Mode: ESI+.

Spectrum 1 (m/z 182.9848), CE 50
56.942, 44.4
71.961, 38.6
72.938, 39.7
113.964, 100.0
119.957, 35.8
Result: Likely inorganic or metal-containing ion. Confidence 0.65. It comes off at 15.4 min.

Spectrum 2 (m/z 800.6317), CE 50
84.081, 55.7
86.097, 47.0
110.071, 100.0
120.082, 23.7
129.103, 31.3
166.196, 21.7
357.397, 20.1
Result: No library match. No confident formula. It comes off at 15.4 min.

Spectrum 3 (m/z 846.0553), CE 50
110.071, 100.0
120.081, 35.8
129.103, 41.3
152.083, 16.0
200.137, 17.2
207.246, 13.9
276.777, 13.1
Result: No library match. No confident formula. The spectrum may be mixed. It comes off at 15.5 min.

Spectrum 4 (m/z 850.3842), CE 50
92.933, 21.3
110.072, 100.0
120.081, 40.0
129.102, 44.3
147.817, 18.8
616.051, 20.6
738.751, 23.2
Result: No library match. No confident formula. It comes off at 15.6 min.

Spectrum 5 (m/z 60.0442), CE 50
42.034, 2.5 C2H4N+
43.018, 33.4 C2H3O+
60.044, 100.0 C2H6NO+ (precursor)
Result: Ion formula C2H6NO+; adduct and structure open. Confidence 1.00. It comes off at 15.6 min.

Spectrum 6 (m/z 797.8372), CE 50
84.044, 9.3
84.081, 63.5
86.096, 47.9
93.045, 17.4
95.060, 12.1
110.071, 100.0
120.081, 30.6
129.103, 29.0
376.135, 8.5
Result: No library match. No confident formula. The spectrum may be mixed. It comes off at 15.7 min.

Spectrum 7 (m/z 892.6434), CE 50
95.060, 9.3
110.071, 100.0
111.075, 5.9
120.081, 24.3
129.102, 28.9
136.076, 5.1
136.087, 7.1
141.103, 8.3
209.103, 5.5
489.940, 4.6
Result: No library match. No confident formula. The spectrum may be mixed. It comes off at 15.7 min.

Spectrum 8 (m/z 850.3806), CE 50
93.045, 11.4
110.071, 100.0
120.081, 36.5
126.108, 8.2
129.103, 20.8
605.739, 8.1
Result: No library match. No confident formula. It comes off at 16.3 min.

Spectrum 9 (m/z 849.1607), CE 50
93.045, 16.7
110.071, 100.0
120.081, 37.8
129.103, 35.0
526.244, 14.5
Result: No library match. No confident formula. The spectrum may be mixed. It comes off at 16.5 min.

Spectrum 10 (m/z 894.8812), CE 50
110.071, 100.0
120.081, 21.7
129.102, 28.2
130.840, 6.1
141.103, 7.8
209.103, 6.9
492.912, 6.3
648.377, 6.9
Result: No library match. No confident formula. The spectrum may be mixed. It comes off at 16.5 min.

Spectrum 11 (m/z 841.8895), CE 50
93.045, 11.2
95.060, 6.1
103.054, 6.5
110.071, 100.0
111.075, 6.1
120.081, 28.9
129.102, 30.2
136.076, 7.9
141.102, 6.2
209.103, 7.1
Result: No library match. No confident formula. It comes off at 16.6 min.

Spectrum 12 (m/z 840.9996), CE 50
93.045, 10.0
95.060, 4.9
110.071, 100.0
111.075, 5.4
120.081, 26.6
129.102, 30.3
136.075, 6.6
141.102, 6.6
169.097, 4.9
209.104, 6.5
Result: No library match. No confident formula. The spectrum may be mixed. It comes off at 16.8 min.

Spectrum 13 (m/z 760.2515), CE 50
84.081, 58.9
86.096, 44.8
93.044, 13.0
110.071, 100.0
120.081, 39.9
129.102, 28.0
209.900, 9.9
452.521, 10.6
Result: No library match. No confident formula. The spectrum may be mixed. It comes off at 16.8 min.

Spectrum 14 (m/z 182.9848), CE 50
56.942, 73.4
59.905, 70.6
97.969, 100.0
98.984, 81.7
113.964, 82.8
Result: Likely inorganic or metal-containing ion. Confidence 0.65. It comes off at 17.1 min.

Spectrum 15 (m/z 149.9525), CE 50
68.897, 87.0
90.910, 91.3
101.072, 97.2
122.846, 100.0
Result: Likely inorganic or metal-containing ion. Confidence 0.65. It comes off at 17.3 min.

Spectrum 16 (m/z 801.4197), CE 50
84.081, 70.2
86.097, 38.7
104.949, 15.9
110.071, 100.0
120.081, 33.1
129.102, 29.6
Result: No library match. No confident formula. The spectrum may be mixed. It comes off at 17.3 min.

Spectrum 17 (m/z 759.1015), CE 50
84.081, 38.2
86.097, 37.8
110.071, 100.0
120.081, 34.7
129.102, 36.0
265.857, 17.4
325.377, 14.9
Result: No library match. No confident formula. It comes off at 17.4 min.

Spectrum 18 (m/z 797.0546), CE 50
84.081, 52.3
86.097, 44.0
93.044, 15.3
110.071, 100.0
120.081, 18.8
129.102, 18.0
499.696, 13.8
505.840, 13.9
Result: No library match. No confident formula. The spectrum may be mixed. It comes off at 17.5 min.

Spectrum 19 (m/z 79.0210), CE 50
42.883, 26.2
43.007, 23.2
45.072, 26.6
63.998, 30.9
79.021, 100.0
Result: Tentative composition C2H7OS+. It comes off at 18.8 min.

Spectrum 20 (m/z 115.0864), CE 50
70.065, 36.6 C4H8N+
72.081, 100.0 C4H10N+
88.559, 22.9
115.087, 22.9 C5H11N2O+ (precursor)
Result: Ion formula C5H11N2O+; adduct and structure open. This ion alone may not settle the call. Confidence 0.97. The spectrum may be mixed. It comes off at 19.9 min.

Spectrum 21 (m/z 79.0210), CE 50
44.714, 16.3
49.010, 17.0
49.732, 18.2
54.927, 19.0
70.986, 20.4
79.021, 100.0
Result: Tentative composition C2H7OS+. It comes off at 20.0 min.

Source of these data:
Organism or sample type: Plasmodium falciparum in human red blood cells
Acquired on: Thermo Orbitrap Exploris 240
Health: infected
Dose: 41 µM
Time: 12 h
Material: red blood cells
Strain: PfD7-GFP
This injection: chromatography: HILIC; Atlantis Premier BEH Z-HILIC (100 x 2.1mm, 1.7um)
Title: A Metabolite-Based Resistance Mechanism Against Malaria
